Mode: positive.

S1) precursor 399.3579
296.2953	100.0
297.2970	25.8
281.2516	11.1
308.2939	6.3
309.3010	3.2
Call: [M+H]+ of C23H46N2O3; probably pendecamaine, CCCCCCCCCCCCCCCC(=O)NCCC[N+](C)(C)CC(=O)[O-] or a near isomer. Likely class: Carboxylic acids and derivatives. (p = 0.81). Retention 470 s.
Chance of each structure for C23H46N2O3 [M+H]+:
  pendecamaine, CCCCCCCCCCCCCCCC(=O)NCCC[N+](C)(C)CC(=O)[O-]: 0.81
  not listed: 0.19
Annotated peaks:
  296.2953: C19H38NO+
  308.2939: C20H38NO+

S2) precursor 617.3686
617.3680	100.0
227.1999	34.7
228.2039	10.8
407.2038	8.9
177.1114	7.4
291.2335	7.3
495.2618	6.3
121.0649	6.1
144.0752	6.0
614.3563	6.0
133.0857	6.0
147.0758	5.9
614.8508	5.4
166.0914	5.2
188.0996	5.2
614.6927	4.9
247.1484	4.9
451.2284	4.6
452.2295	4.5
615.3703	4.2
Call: Tentative composition C33H54NaO9+. This ion alone may not settle the call. (p = 0.76). Retention 495 s.
Annotated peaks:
  121.0649: C8H9O+
  227.1999: C14H27O2+
  291.2335: C19H31O2+
  617.3680: C33H54NaO9+ (precursor)

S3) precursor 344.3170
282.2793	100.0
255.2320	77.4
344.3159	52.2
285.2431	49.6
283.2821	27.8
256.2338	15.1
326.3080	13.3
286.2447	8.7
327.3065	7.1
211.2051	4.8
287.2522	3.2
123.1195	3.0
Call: Tentative composition C20H42NO3+. (p = 0.74). Retention 456 s.
Annotated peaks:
  211.2051: C14H27O+
  255.2320: C16H31O2+
  282.2793: C18H36NO+
  285.2431: C17H33O3+
  326.3080: C20H40NO2+
  344.3159: C20H42NO3+ (precursor)

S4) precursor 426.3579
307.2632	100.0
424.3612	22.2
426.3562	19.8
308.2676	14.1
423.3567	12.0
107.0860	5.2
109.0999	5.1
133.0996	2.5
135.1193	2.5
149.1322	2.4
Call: Tentative formulas, best first: C25H48NO4+, score 0.69. The first would be C25H47NO4 as [M+H]+. Under C25H48NO4+: assigned ions: 307.2632 C20H35O2+, 109.0999 C8H13+, 107.0860 C8H11+. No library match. Retention 471 s.

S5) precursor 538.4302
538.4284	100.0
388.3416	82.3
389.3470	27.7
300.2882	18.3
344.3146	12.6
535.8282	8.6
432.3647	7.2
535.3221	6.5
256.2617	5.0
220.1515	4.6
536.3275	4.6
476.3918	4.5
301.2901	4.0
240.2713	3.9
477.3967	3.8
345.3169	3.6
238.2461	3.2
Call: [M+H]+ of C28H59NO8; a weak lead is CCCCCCCCCCCCN(CCOCCOCCOCCO)CCOCCOCCOCCO or something close to it. (p = 0.69). Retention 392 s.
Chance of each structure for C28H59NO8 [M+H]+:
  CCCCCCCCCCCCN(CCOCCOCCOCCO)CCOCCOCCOCCO: 0.69
  not listed: 0.31
Annotated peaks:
  256.2617: C16H34NO+
  300.2882: C18H38NO2+
  344.3146: C20H42NO3+
  388.3416: C22H46NO4+
  432.3647: C24H50NO5+
  476.3918: C26H54NO6+
  538.4284: C28H60NO8+ (precursor)

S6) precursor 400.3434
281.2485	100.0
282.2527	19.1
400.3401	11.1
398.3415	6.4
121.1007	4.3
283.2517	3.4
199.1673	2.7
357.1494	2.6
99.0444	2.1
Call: Likely formula C23H46NO4 ([M]+, ion C23H46NO4+). A better scan would help confirm this. (p = 0.90). Retention 459 s.
Chance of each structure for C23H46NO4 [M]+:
  CCCCCCC=CCCCCCCCC(=O)OCC[N+](C)(CCO)CCO: 0.22
  2-[(3S)-3-acetyloxyhexadecanoyl]oxyethyl-trimethylazanium, CCCCCCCCCCCCCC(CC(=O)OCC[N+](C)(C)C)OC(C)=O: 0.08
  not listed: 0.70
Annotated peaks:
  121.1007: C9H13+
  281.2485: C18H33O2+
  400.3401: C23H46NO4+ (precursor)

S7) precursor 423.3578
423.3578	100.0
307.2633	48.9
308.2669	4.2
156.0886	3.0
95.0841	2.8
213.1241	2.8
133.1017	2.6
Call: Tentative formulas, best first: C25H47N2O3+, score 0.58. The first would be C25H46N2O3 as [M+H]+. Under C25H47N2O3+: peaks explained: 307.2633 C20H35O2+, 213.1241 C10H17N2O3+, 95.0841 C7H11+. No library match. Retention 473 s.

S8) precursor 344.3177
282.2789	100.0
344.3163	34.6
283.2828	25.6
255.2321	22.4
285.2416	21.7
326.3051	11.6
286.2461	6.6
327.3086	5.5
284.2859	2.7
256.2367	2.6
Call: Tentative composition C20H42NO3+. A better scan would help confirm this. (p = 0.90). Retention 453 s.
Annotated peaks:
  255.2321: C16H31O2+
  282.2789: C18H36NO+
  285.2416: C17H33O3+
  326.3051: C20H40NO2+
  344.3163: C20H42NO3+ (precursor)

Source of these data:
Species named by the depositors: Homo sapiens
Instrument: maXis
Material: child mattress dust
Health: no asthma
Title: Mattress Dust
